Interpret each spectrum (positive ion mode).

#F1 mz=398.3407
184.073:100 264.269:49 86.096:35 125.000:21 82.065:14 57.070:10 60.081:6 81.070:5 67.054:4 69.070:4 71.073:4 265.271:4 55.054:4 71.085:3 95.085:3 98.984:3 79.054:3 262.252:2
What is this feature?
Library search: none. No formula scored well. By mass alone: 86.096 C5H12N+, 82.065 C5H8N+, 60.081 C3H10N+, 57.070 C4H9+. tR 5.6 min.

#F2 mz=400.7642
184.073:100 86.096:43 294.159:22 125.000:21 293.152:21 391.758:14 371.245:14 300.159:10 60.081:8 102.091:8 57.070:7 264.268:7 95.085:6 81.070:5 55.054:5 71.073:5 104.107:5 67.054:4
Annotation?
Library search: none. No formula scored well. By mass alone: 102.091 C5H12NO+, 95.085 C7H11+, 86.096 C5H12N+, 81.070 C6H9+, 60.081 C3H10N+, 57.070 C4H9+. tR 5.6 min.

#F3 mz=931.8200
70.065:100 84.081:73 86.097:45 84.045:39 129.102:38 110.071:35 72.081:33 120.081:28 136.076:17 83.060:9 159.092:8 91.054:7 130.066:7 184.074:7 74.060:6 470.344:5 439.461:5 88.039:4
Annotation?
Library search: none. No formula scored well. By mass alone: 159.092 C10H11N2+, 136.076 C8H10NO+, 130.066 C9H8N+, 129.102 C6H13N2O+, 120.081 C8H10N+, 110.071 C5H8N3+, 91.054 C7H7+, 86.097 C5H12N+, 84.081 C5H10N+, 84.045 C4H6NO+, 83.060 C4H7N2+, 74.060 C3H8NO+, 72.081 C4H10N+, 70.065 C4H8N+. Commonly read as 136.076 (tyrosine immonium), 120.081 (phenylalanine immonium), 110.071 (histidine immonium), though other structures fit. tR 5.8 min.

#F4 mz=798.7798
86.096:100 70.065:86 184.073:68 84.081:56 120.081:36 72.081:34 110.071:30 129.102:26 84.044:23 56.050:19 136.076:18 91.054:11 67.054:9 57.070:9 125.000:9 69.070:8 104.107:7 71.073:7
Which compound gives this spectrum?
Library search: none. No formula scored well. By mass alone: 136.076 C8H10NO+, 129.102 C6H13N2O+, 120.081 C8H10N+, 110.071 C5H8N3+, 104.107 C5H14NO+, 91.054 C7H7+, 86.096 C5H12N+, 84.081 C5H10N+, 84.044 C4H6NO+, 72.081 C4H10N+, 70.065 C4H8N+, 69.070 C5H9+, 67.054 C5H7+, 57.070 C4H9+, 56.050 C3H6N+. Commonly read as 136.076 (tyrosine immonium), 120.081 (phenylalanine immonium), 110.071 (histidine immonium), though other structures fit. tR 5.7 min.

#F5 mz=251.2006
236.061:100 251.203:52[C16H27O2+ precursor] 81.070:51[C6H9+] 67.054:48[C5H7+] 93.070:47[C7H9+] 95.085:43[C7H11+] 194.981:43 236.007:38 206.982:36 157.076:35 79.054:32[C6H7+] 109.101:31[C8H13+] 57.070:28[C4H9+] 107.085:26[C8H11+] 69.070:25[C5H9+] 121.101:16[C9H13+] 210.004:14 227.920:14
What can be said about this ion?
Composition C16H27O2+; not identified further. tR 6.3 min.

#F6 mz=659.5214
659.522:100[C39H72NaO6+ precursor] 95.086:14[C7H11+] 57.070:11[C4H9+] 69.070:7[C5H9+] 67.054:7[C5H7+] 319.224:7[C18H32NaO3+] 321.237:7 81.070:6[C6H9+] 115.961:6 182.190:6 314.230:6 107.900:6 96.900:5
Identity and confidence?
Tentative composition C39H72NaO6+. tR 4.2 min.

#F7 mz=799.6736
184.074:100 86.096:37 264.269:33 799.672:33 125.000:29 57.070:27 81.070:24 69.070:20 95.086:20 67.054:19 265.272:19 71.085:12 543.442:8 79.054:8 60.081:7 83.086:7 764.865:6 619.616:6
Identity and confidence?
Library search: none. No formula scored well. By mass alone: 95.086 C7H11+, 86.096 C5H12N+, 83.086 C6H11+, 81.070 C6H9+, 79.054 C6H7+, 71.085 C5H11+, 69.070 C5H9+, 67.054 C5H7+, 60.081 C3H10N+, 57.070 C4H9+. tR 4.6 min.

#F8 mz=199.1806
74.096:100[C4H12N+] 199.180:32[C11H23N2O+ precursor] 100.076:24[C5H10NO+] 153.114:22 91.054:20[C7H7+] 85.076:18[C4H9N2+] 70.065:16[C4H8N+] 92.058:15 110.071:12 72.045:10[C3H6NO+] 83.085:9[C6H11+] 55.055:7[C4H7+] 69.070:5[C5H9+] 112.087:4 93.070:3 72.081:3 128.118:3 67.054:3
Identity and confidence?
C11H23N2O+; most likely C11H22N2O as [M+H]+. No structure assigned. Likely class: Organic carbonic acids and derivatives. tR 4.4 min.
Ranked candidates for C11H22N2O [M+H]+: 3-cyclohexyl-1,1-diethylurea, CCN(CC)C(=O)NC1CCCCC1 (20%); none of these (80%)

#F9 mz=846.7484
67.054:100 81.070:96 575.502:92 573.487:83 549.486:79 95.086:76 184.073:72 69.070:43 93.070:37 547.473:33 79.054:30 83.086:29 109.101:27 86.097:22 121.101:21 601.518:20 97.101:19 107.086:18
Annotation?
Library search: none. No formula scored well. By mass alone: 121.101 C9H13+, 109.101 C8H13+, 107.086 C8H11+, 97.101 C7H13+, 95.086 C7H11+, 93.070 C7H9+, 86.097 C5H12N+, 83.086 C6H11+, 81.070 C6H9+, 79.054 C6H7+, 69.070 C5H9+, 67.054 C5H7+. tR 4.6 min.

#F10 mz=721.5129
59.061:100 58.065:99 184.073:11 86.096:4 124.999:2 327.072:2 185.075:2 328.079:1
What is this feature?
Tentative composition C40H75NaO7P+. Another ion of the same compound would help confirm this. Much of the strong signal is not assigned to this ion. tR 4.7 min.

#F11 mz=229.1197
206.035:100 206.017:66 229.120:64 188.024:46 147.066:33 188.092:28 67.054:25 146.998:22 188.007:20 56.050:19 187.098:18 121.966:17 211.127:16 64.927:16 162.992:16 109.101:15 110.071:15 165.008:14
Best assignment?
Tentative composition C11H13N6+. The call may need more than this one scan. tR 5.0 min.

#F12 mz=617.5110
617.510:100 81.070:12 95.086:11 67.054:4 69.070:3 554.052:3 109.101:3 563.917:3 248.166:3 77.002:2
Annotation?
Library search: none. Ranked ion formulas (unconfirmed): C34H69N2O7+, score 0.16; C37H70NaO5+, score 0.13. By mass alone: 109.101 C8H13+, 95.086 C7H11+, 81.070 C6H9+, 69.070 C5H9+, 67.054 C5H7+. tR 4.8 min.

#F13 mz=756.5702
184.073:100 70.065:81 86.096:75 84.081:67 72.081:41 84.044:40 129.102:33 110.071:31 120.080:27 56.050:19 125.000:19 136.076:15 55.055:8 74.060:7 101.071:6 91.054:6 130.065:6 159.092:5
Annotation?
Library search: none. No formula scored well. By mass alone: 159.092 C10H11N2+, 136.076 C8H10NO+, 130.065 C9H8N+, 129.102 C6H13N2O+, 120.080 C8H10N+, 110.071 C5H8N3+, 101.071 C4H9N2O+, 91.054 C7H7+, 86.096 C5H12N+, 84.081 C5H10N+, 84.044 C4H6NO+, 74.060 C3H8NO+, 72.081 C4H10N+, 70.065 C4H8N+, 56.050 C3H6N+, 55.055 C4H7+. Commonly read as 120.080 (phenylalanine immonium), 110.071 (histidine immonium), 84.081 (lysine or pipecolate immonium), though other structures fit. tR 5.9 min.

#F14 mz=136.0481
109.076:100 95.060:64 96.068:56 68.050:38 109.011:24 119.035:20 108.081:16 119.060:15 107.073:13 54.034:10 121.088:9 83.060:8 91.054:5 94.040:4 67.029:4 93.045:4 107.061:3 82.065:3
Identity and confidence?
Composition C4H7N3NaO+; not identified further. Another ion of the same compound would help confirm this. tR 5.6 min.

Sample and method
Mass spectrometer: Q Exactive
Preparation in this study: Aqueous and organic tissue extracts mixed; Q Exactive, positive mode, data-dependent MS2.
Sample: method: Q Exactive, positive mode, ddMS2; run type: pooled QC
Project: Mice GIMap Oesophagus Positive
